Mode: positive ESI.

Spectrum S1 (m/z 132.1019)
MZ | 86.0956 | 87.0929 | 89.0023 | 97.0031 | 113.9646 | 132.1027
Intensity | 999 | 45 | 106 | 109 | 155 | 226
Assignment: Ion C6H14NO2+, likely [M+H]+ of C6H13NO2; structure open. Likely class: Carboxylic acids and derivatives. Retention time: 424 s.
Chance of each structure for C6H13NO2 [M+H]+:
  Leucine, CC(C)CC(N)C(=O)O, p=0.26
  Isoleucine, CCC(C)C(N)C(=O)O, p=0.03
  other, p=0.71
Assigned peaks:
  86.0956 C5H12N+ loss of CH2O2
  132.1027 C6H14NO2+ precursor

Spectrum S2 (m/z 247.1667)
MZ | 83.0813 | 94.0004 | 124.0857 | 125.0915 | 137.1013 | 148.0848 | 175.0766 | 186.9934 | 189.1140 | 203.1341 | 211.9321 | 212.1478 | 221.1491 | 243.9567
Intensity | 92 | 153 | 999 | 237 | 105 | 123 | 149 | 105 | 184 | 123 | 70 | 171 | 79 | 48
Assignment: Ion formula C12H19N6+; adduct and structure open. This scan alone may not settle the call. Retention time: 405 s.

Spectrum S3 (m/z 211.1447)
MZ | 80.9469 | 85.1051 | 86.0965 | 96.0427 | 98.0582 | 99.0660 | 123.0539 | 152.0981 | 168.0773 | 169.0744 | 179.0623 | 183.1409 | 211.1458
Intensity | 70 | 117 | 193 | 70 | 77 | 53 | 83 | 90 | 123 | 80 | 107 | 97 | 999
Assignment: Best ion formula, uncertain: C11H19N2O2+. Retention time: 418 s.

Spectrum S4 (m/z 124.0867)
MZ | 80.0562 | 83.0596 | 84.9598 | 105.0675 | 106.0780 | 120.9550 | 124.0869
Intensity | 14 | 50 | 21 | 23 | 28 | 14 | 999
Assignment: Ion formula C6H10N3+; adduct and structure open. This scan alone may not settle the call. Retention time: 370 s.

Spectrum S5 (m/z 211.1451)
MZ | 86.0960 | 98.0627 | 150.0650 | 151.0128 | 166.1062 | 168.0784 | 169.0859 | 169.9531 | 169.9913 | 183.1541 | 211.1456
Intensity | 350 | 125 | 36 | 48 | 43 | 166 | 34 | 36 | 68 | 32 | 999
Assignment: Ion formula C11H19N2O2+; adduct and structure open. Retention time: 353 s.

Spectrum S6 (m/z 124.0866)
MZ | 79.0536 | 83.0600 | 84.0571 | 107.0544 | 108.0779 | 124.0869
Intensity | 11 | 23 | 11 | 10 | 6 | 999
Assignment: Ion formula C6H10N3+; adduct and structure open. Retention time: 428 s.

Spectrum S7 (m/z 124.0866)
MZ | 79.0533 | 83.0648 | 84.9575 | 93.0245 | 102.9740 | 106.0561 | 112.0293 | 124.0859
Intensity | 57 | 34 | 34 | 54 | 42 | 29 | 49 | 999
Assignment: Ion formula C6H10N3+; adduct and structure open. This scan alone may not settle the call. Retention time: 304 s.

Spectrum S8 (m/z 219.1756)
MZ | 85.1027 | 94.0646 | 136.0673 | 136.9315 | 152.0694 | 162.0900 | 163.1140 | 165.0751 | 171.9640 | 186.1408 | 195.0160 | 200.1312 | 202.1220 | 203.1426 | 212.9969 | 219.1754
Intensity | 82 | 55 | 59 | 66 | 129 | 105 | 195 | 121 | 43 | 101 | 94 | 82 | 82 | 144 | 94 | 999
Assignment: Best ion formula, uncertain: C15H23O+. This scan alone may not settle the call. Retention time: 305 s.

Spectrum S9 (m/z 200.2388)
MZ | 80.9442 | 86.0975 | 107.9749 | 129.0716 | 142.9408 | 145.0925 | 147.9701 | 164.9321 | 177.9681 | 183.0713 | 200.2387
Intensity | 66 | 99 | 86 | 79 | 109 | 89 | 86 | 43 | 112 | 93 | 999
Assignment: Best ion formula, uncertain: C13H30N+. This scan alone may not settle the call. Retention time: 408 s.

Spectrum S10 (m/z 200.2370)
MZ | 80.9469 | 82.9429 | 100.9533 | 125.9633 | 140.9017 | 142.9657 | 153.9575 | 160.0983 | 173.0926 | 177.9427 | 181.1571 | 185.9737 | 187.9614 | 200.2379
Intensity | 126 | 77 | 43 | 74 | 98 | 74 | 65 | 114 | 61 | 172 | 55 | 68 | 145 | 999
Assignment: Best ion formula, uncertain: C13H30N+. This scan alone may not settle the call. Retention time: 431 s.

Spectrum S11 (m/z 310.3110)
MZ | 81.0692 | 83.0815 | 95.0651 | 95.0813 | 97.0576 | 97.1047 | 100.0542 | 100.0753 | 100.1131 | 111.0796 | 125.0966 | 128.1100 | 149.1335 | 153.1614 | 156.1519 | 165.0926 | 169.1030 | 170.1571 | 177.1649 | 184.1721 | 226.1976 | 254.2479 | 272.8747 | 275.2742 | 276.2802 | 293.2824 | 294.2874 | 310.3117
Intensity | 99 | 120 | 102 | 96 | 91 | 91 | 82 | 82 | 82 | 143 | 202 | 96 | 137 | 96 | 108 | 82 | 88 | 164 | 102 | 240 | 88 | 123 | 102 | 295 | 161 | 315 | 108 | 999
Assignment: Tentatively the lipid FA 20:1 amide (C20H39NO, [M+H]+). Retention time: 433 s.

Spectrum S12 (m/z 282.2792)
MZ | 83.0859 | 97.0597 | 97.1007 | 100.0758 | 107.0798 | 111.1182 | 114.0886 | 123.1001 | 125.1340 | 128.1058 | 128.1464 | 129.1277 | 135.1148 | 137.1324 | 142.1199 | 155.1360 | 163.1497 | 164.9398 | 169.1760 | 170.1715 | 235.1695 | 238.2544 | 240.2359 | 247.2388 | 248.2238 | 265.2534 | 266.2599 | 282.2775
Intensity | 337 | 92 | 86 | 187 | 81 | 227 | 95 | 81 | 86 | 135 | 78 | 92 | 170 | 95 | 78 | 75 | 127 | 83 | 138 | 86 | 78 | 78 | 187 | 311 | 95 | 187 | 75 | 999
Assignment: Ion C18H36NO+, likely [M+H]+ of C18H35NO; structure open. Retention time: 388 s.

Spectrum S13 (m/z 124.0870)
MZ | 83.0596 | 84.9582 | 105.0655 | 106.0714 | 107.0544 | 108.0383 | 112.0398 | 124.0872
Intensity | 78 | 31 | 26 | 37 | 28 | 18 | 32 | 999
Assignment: Best ion formula, uncertain: C6H10N3+. Retention time: 325 s.

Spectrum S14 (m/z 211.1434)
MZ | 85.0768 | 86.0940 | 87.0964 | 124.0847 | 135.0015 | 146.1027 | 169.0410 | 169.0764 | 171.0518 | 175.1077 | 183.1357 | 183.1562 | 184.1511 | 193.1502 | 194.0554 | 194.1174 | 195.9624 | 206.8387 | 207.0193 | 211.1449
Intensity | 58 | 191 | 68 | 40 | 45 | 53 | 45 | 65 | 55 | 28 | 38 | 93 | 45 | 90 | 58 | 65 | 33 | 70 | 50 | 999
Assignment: Ion formula C11H19N2O2+; adduct and structure open. This scan alone may not settle the call. Retention time: 321 s.

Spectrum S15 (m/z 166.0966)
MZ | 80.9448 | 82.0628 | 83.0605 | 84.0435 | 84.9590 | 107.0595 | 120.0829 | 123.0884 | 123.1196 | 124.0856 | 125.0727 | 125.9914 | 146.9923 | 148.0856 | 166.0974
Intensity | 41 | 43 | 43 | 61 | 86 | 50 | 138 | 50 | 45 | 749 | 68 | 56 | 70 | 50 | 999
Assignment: Precursor loses C2H2O to 124.0856. Small ions: 83.0605 C4H7N2+. No confident formula. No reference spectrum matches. Retention time: 371 s.

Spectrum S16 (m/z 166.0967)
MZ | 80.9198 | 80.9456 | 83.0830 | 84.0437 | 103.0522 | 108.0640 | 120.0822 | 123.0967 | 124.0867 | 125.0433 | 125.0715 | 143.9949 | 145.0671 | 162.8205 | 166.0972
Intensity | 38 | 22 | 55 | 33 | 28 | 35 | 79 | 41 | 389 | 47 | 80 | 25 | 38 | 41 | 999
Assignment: Ion C8H12N3O+, likely [M+H]+ of C8H11N3O; structure open. This scan alone may not settle the call. Retention time: 404 s.
Assigned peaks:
  84.0437 C4H6NO+ loss of C4H6N2
  124.0867 C6H10N3+ loss of C2H2O
  125.0715 C6H9N2O+ loss of C2H3N
  166.0972 C8H12N3O+ precursor

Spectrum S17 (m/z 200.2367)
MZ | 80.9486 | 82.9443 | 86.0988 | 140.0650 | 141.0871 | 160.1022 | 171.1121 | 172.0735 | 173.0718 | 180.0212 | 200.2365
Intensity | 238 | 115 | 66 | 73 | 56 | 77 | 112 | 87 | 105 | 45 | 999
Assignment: Best ion formula, uncertain: C13H30N+. This scan alone may not settle the call. Retention time: 410 s.

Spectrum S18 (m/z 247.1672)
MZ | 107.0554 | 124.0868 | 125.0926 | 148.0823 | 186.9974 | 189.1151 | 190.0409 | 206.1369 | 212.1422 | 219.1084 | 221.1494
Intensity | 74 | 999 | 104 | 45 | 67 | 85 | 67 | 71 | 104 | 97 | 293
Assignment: Best ion formula, uncertain: C11H23N2O4+. This scan alone may not settle the call. Retention time: 374 s.

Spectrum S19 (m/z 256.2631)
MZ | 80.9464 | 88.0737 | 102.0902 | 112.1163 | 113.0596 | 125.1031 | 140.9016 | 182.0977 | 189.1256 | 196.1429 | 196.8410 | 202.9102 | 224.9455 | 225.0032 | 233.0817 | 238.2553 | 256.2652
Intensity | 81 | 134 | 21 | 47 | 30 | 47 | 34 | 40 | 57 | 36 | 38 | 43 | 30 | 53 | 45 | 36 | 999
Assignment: Best ion formula, uncertain: C16H34NO+. This scan alone may not settle the call. Retention time: 375 s.

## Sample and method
Instrument: maXis 4G
Run type: blank
Method: direct injection, maXis 4G
Project: AMG Bloom Attack untreated supernatant
Repository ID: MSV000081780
